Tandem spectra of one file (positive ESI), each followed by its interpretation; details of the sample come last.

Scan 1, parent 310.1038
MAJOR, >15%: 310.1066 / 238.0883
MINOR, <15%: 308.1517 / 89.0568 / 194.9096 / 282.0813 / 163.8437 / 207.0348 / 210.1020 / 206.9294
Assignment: Tentative composition C18H16NO4+. A better scan would help confirm this. Eluted at 2.4 min.

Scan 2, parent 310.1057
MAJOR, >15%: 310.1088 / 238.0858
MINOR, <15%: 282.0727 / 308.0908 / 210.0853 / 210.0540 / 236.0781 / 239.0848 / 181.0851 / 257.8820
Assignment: Tentative composition C18H16NO4+. Estimated probability 0.58. Eluted at 2.4 min.
Annotated peaks: 310.1088 C18H16NO4+ (precursor); 282.0727 C16H12NO4+ (C2H4 lost); 238.0858 C15H12NO2+ (C3H4O2 lost); 210.0540 C13H8NO2+

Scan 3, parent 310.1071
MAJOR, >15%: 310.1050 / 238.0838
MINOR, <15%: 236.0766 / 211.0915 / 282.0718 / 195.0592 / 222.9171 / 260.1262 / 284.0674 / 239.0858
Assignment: Tentative composition C18H16NO4+. A better scan would help confirm this. Eluted at 2.4 min.

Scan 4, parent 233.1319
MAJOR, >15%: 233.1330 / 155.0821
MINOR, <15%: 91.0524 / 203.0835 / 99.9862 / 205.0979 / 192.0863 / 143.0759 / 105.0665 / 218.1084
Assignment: Tentative composition C18H17+. Eluted at 3.4 min.

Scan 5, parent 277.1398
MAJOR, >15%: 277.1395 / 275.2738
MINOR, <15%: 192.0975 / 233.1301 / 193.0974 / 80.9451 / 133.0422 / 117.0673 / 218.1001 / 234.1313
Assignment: Composition C14H22NaO4+; not identified further. Another ion of the same compound would help confirm this. Eluted at 3.7 min.

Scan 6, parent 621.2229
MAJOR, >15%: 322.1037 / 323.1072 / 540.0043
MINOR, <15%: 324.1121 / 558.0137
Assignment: Tentative composition C34H34N2NaO8+. Estimated probability 0.81. Eluted at 3.7 min.

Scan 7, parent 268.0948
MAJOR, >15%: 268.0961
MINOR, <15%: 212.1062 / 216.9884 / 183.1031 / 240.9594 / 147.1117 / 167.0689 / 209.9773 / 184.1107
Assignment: Tentative composition C16H14NO3+. A better scan would help confirm this. Eluted at 3.7 min.

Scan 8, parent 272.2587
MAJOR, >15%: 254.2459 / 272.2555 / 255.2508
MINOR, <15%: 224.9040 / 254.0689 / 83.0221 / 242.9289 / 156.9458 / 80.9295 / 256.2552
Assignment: Tentative composition C16H34NO2+. Estimated probability 0.90. Eluted at 3.8 min.
Annotated peaks: 272.2555 C16H34NO2+ (precursor); 254.2459 C16H32NO+ (H2O lost)
Structure candidates for C16H33NO2 [M+H]+, most likely first: 3-dehydrohexadecasphinganine, CCCCCCCCCCCCCC(=O)C(N)CO 0.13; 14-(ethylamino)tetradecanoic acid, CCNCCCCCCCCCCCCCC(=O)O 0.03; not listed 0.84

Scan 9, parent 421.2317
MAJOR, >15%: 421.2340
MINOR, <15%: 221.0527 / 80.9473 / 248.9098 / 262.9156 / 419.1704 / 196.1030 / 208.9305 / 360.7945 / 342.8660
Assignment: Tentatively Tri(butoxyethyl)phosphate, CCCCOCCOP(=O)(OCCOCCCC)OCCOCCCC (C18H39O7P, [M+Na]+). Eluted at 4.6 min.

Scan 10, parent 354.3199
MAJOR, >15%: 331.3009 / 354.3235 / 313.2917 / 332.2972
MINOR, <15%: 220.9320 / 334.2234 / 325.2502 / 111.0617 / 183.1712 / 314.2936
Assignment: Formula: undetermined. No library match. Eluted at 4.9 min.

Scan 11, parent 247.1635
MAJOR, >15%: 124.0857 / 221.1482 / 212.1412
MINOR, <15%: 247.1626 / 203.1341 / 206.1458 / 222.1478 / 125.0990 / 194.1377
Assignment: Tentative composition C12H19N6+. A better scan would help confirm this. Estimated probability 0.78. Eluted at 4.9 min.
Annotated peaks: 247.1626 C12H19N6+ (precursor); 221.1482 C10H17N6+ (C2H2 lost); 194.1377 C9H16N5+ (C3H3N lost); 124.0857 C6H10N3+

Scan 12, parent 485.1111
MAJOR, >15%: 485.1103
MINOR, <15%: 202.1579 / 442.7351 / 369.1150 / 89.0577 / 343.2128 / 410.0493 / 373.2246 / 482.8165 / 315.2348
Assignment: Tentative composition C23H21F3N2NaO3S+. Another ion of the same compound would help confirm this. Eluted at 5.1 min.

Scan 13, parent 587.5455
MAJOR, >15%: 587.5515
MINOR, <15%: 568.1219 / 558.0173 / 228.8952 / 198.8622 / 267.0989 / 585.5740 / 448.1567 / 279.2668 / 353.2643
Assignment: Tentative composition C36H72N2NaO2+. Another ion of the same compound would help confirm this. Eluted at 5.2 min.

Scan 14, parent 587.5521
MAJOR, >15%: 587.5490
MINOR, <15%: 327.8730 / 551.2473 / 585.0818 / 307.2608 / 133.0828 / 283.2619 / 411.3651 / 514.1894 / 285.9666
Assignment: Tentative composition C36H72N2NaO2+. Another ion of the same compound would help confirm this. Eluted at 5.2 min.

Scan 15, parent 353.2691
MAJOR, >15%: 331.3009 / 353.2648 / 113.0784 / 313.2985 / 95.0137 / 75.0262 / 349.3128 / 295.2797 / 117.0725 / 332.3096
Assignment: Tentative composition C19H38NaO4+. Another ion of the same compound would help confirm this. Some main peaks are unassigned, so the spectrum may be mixed. Eluted at 5.2 min.

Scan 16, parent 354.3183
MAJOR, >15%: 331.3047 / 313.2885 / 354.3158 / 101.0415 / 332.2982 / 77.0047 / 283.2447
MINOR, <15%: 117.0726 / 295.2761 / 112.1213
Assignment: Formula: undetermined. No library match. Eluted at 5.3 min.

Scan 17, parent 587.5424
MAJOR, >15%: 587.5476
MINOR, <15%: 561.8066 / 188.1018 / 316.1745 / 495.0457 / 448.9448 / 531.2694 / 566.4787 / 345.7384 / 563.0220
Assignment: Composition C36H72N2NaO2+; not identified further. Another ion of the same compound would help confirm this. Eluted at 5.3 min.

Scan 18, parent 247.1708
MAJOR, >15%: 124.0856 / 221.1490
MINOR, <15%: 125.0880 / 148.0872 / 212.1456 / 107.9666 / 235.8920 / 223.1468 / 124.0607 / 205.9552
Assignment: Tentative composition C16H23O2+. A better scan would help confirm this. Some main peaks are unassigned, so the spectrum may be mixed. Eluted at 5.3 min.

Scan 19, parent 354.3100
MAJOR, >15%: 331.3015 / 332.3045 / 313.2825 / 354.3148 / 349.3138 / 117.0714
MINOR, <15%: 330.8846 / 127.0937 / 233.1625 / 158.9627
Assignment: Tentative composition C23H41NNa+. Another ion of the same compound would help confirm this. Some main peaks are unassigned, so the spectrum may be mixed. Eluted at 5.4 min.

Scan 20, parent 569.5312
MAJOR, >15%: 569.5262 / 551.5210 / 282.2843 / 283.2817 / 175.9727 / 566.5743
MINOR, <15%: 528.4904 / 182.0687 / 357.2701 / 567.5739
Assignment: Neutral losses: H2O to 551.5210. Formula: undetermined. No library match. Eluted at 5.5 min.

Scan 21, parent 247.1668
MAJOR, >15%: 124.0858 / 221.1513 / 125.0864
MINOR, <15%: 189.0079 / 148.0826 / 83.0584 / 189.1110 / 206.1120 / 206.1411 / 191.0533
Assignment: Tentative composition C12H19N6+. Estimated probability 0.74. Eluted at 5.5 min.
Annotated peaks: 221.1513 C10H17N6+ (C2H2 lost); 206.1411 C10H16N5+ (C2H3N lost); 189.1110 C10H13N4+ (C2H6N2 lost); 124.0858 C6H10N3+; 83.0584 C4H7N2+

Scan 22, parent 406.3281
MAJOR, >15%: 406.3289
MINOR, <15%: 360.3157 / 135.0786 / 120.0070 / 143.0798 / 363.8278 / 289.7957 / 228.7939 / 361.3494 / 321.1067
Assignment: Tentative composition C25H44NO3+. A better scan would help confirm this. Eluted at 5.5 min.

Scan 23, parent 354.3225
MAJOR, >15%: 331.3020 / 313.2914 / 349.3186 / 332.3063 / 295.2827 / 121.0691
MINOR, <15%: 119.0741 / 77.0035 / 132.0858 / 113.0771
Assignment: Formula: undetermined. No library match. Eluted at 5.5 min.

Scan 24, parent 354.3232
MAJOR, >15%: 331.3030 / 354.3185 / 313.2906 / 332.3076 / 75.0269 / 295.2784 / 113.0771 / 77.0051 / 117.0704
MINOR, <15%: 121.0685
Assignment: Formula: undetermined. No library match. Eluted at 5.5 min.

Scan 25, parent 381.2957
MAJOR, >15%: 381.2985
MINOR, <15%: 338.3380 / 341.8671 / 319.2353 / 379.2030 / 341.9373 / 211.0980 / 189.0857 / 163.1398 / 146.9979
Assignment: Composition C21H42NaO4+; not identified further. Another ion of the same compound would help confirm this. Eluted at 5.6 min.

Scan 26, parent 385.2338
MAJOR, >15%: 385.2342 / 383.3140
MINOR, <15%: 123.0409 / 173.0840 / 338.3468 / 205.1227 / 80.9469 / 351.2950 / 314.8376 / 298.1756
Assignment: Composition C22H34NaO4+; not identified further. Another ion of the same compound would help confirm this. Eluted at 5.6 min.

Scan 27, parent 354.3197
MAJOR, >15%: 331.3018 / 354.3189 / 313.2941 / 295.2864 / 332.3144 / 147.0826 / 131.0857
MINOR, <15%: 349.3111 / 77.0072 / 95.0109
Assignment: By mass alone: 131.0857 C10H11+. Formula: undetermined. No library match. Eluted at 5.7 min.

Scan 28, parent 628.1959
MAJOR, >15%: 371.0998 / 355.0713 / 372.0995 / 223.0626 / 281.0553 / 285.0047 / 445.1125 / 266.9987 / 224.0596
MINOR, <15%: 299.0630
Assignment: Reads as siloxane background ion. Estimated probability 0.95. Eluted at 5.7 min.

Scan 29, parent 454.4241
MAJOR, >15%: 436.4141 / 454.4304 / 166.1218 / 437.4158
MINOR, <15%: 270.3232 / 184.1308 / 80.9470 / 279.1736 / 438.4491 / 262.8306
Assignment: Tentative composition C28H56NO3+. Estimated probability 0.80. Eluted at 5.9 min.
Annotated peaks: 436.4141 C28H54NO2+ (H2O lost); 184.1308 C10H18NO2+; 166.1218 C10H16NO+

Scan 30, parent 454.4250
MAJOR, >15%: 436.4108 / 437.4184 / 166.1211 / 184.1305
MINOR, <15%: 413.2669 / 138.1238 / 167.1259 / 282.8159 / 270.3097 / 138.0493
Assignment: Composition C28H56NO3+; not identified further. A better scan would help confirm this. Estimated probability 0.91. Eluted at 5.9 min.
Annotated peaks: 436.4108 C28H54NO2+ (H2O lost); 184.1305 C10H18NO2+; 166.1211 C10H16NO+

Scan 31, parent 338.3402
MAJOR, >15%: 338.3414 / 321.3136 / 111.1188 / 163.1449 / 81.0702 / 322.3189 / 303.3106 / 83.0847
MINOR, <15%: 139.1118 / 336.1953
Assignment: Likely formula C22H43NO ([M+H]+, ion C22H44NO+). Estimated probability 0.82. Eluted at 5.9 min.
Annotated peaks: 338.3414 C22H44NO+ (precursor); 321.3136 C22H41O+ (NH3 lost); 139.1118 C9H15O+; 83.0847 C6H11+; 81.0702 C6H9+

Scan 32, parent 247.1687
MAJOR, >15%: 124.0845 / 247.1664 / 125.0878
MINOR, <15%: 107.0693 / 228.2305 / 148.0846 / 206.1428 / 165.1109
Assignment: Tentative composition C12H19N6+. A better scan would help confirm this. Some main peaks are unassigned, so the spectrum may be mixed. Eluted at 5.9 min.

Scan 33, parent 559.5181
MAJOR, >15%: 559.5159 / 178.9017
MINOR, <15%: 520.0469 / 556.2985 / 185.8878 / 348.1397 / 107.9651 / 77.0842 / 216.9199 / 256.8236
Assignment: Tentative composition C34H68N2NaO2+. Another ion of the same compound would help confirm this. Eluted at 6.0 min.

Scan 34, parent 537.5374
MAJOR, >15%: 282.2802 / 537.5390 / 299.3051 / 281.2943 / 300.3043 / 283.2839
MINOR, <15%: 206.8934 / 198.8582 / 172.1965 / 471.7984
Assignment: [M+H]+ of C34H68N2O2; a weak lead is N-[2-(hexadecanoylamino)ethyl]hexadecanamide, CCCCCCCCCCCCCCCC(=O)NCCNC(=O)CCCCCCCCCCCCCCC or something close to it. Class: Fatty Acyls. A better scan would help confirm this. Estimated probability 0.63. Eluted at 6.0 min.
Annotated peaks: 537.5390 C34H69N2O2+ (precursor); 299.3051 C18H39N2O+; 282.2802 C18H36NO+; 281.2943 C18H37N2+
Structure candidates for C34H68N2O2 [M+H]+, most likely first: N-[2-(hexadecanoylamino)ethyl]hexadecanamide, CCCCCCCCCCCCCCCC(=O)NCCNC(=O)CCCCCCCCCCCCCCC 0.63; not listed 0.37

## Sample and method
Species: Homo sapiens
Acquired on: maXis
Run type: standard
Data set: DrugMetabolism
Keywords: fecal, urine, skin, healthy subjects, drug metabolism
